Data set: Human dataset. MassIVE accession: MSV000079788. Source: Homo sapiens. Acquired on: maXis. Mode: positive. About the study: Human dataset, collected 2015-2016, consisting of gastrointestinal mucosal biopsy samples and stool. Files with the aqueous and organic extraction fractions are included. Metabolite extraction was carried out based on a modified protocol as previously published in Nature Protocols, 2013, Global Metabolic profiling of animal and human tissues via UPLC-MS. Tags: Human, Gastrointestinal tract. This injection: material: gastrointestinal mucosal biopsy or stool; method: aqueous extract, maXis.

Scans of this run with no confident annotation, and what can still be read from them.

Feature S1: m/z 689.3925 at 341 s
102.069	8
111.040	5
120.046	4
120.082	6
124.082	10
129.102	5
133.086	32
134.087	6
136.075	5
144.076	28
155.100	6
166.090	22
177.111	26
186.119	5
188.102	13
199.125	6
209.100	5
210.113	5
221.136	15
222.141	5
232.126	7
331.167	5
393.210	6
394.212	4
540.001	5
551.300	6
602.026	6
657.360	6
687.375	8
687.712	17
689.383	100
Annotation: Small ions: 144.076 C5H10N3O2+, 120.082 C8H10N+. Often a marker: 120.082 (phenylalanine immonium); isomers are possible. No formula scored well. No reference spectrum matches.

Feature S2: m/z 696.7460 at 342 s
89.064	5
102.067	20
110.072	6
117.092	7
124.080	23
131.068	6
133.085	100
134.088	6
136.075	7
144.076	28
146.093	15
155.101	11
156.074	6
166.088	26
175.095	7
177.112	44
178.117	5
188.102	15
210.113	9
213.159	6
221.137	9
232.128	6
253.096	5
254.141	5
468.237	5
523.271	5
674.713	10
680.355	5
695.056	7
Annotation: Small ions: 144.076 C5H10N3O2+, 117.092 C6H13O2+. No formula scored well. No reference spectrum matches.

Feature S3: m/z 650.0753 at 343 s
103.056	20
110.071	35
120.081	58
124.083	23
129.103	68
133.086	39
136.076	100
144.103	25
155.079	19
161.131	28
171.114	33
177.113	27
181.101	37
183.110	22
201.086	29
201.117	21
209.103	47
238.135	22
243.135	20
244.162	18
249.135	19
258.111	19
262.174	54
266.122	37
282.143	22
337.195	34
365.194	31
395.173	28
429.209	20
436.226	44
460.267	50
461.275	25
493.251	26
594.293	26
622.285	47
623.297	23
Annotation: Small ions: 120.081 C8H10N+, 103.056 C8H7+. Often a marker: 120.081 (phenylalanine immonium); isomers are possible. No formula scored well. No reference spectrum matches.

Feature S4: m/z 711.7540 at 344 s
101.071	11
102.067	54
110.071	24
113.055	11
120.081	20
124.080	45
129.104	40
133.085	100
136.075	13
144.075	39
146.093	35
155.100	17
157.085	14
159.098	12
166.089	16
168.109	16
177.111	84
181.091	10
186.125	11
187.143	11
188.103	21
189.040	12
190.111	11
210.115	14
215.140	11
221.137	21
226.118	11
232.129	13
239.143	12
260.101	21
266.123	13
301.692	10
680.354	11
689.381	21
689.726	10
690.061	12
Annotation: Small ions: 129.104 C6H13N2O+, 120.081 C8H10N+, 101.071 C4H9N2O+. Often a marker: 120.081 (phenylalanine immonium); isomers are possible. No formula scored well. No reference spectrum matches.

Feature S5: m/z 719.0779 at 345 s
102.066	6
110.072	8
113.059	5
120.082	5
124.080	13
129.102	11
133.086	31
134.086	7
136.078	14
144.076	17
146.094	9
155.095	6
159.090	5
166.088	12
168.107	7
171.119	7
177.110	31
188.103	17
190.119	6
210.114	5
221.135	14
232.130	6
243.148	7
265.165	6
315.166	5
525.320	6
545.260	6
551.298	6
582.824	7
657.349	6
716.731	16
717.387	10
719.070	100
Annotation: Small ions: 144.076 C5H10N3O2+, 120.082 C8H10N+. Often a marker: 120.082 (phenylalanine immonium); isomers are possible. No formula scored well. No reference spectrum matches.

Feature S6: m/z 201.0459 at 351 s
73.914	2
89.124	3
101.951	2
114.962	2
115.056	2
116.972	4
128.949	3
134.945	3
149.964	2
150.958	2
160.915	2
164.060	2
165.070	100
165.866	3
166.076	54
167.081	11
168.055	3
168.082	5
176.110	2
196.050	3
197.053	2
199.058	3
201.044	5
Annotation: Composition C13H10Cl+; not identified further. This scan alone may not settle the call.
Fragment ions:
  m/z 165.070 C13H9+ (HCl lost)
Possible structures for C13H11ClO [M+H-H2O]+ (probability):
  37% 4-Chlorobenzhydrol, OC(c1ccccc1)c1ccc(Cl)cc1
  20% (2-chlorophenyl)(phenyl)methanol, OC(c1ccccc1)c1ccccc1Cl
  43% none of these

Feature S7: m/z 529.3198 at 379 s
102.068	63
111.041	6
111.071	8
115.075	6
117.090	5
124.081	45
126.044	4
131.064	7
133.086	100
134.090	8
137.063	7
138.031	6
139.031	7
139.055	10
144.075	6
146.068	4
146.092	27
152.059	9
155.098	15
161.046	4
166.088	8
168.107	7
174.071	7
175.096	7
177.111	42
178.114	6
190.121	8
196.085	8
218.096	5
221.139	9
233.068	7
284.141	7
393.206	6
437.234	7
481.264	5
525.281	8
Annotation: Tentative composition C24H49O12+. Another ion of the same compound would help confirm this.
Fragment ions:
  m/z 115.075 C6H11O2+
  m/z 117.090 C6H13O2+
  m/z 133.086 C6H13O3+
  m/z 139.055 C11H7+
  m/z 161.046 C6H9O5+
  m/z 175.096 C8H15O4+
  m/z 177.111 C8H17O4+
  m/z 221.139 C10H21O5+
  m/z 233.068 C9H13O7+
  m/z 481.264 C22H41O11+ (C2H8O lost)

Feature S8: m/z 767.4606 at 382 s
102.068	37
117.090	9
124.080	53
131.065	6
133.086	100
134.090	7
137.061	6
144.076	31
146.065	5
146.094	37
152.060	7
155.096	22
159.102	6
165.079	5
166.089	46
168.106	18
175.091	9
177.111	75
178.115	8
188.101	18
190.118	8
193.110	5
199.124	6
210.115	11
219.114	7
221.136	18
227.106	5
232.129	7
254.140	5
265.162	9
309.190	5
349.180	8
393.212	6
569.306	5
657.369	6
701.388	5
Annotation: Tentatively HO-PEG17-OH, OCCOCCOCCOCCOCCOCCOCCOCCOCCOCCOCCOCCOCCOCCOCCOCCOCCO (C34H70O18, [M+H]+).
Fragment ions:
  m/z 117.090 C6H13O2+
  m/z 133.086 C6H13O3+
  m/z 137.061 C8H9O2+
  m/z 159.102 C8H15O3+
  m/z 177.111 C8H17O4+
  m/z 227.106 C15H15O2+
  m/z 309.190 C14H29O7+
  m/z 349.180 C23H25O3+
  m/z 393.212 C18H33O9+
Possible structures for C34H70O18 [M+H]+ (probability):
  58% HO-PEG17-OH, OCCOCCOCCOCCOCCOCCOCCOCCOCCOCCOCCOCCOCCOCCOCCOCCOCCO
  42% none of these

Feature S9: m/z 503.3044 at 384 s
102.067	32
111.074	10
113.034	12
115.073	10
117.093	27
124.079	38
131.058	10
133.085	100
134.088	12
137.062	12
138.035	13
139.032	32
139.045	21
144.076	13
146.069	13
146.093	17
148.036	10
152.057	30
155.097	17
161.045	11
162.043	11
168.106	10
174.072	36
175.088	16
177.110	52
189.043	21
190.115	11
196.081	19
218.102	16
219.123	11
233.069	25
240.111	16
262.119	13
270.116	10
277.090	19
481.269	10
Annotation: Small ions: 144.076 C5H10N3O2+, 113.034 C4H5N2O2+. No formula scored well. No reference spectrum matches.

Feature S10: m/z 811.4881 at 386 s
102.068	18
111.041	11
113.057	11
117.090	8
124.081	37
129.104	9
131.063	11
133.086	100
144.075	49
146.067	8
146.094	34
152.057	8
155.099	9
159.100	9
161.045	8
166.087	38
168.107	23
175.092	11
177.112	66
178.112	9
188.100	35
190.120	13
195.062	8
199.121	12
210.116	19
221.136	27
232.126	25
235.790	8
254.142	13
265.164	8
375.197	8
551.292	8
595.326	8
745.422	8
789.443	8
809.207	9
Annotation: Tentative composition C36H75O19+.

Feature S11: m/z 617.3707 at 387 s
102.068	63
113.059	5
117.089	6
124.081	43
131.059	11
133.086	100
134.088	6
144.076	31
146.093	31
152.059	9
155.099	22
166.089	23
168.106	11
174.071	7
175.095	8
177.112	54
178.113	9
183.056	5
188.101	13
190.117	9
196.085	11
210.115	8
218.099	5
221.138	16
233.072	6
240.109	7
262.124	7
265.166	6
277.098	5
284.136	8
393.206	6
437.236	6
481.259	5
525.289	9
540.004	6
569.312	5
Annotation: Tentative composition C28H57O14+. Another ion of the same compound would help confirm this.
Fragment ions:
  m/z 113.059 C6H9O2+
  m/z 133.086 C6H13O3+
  m/z 177.112 C8H17O4+
  m/z 221.138 C10H21O5+
  m/z 265.166 C12H25O6+

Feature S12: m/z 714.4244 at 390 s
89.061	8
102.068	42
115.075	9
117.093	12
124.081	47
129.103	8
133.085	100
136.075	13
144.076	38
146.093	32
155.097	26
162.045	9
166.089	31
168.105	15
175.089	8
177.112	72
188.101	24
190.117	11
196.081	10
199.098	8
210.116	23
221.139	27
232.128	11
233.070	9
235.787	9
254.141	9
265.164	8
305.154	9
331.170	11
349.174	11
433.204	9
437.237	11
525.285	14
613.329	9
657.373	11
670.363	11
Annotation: Small ions: 144.076 C5H10N3O2+, 117.093 C6H13O2+, 89.061 C4H9O2+. No formula scored well. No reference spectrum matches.

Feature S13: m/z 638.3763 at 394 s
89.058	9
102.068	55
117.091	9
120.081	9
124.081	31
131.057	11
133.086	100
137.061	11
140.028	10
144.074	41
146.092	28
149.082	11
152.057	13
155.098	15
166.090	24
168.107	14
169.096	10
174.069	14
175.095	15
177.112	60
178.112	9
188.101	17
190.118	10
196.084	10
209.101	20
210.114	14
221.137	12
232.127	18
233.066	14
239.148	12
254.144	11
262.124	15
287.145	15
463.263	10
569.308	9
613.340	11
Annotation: Small ions: 146.092 C5H12N3O2+, 120.081 C8H10N+. No formula scored well. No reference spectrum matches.

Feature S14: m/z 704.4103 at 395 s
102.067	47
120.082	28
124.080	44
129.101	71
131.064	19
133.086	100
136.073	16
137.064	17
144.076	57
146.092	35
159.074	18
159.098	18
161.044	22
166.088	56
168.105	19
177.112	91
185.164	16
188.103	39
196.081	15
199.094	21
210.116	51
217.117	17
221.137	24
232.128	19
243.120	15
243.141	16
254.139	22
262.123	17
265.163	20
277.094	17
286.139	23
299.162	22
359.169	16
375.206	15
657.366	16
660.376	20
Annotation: Small ions: 144.076 C5H10N3O2+, 120.082 C8H10N+. Often a marker: 120.082 (phenylalanine immonium); isomers are possible. No formula scored well. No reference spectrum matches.

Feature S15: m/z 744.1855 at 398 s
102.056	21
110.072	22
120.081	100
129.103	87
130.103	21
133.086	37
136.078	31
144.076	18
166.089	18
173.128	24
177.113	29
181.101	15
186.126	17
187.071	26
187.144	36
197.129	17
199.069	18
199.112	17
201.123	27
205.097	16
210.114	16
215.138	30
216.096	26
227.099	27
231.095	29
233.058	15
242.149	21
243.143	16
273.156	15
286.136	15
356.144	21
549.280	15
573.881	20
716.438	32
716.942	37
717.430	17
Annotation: Small ions: 144.076 C5H10N3O2+, 120.081 C8H10N+, 102.056 C4H8NO2+. Often a marker: 120.081 (phenylalanine immonium); isomers are possible. No formula scored well. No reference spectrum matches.
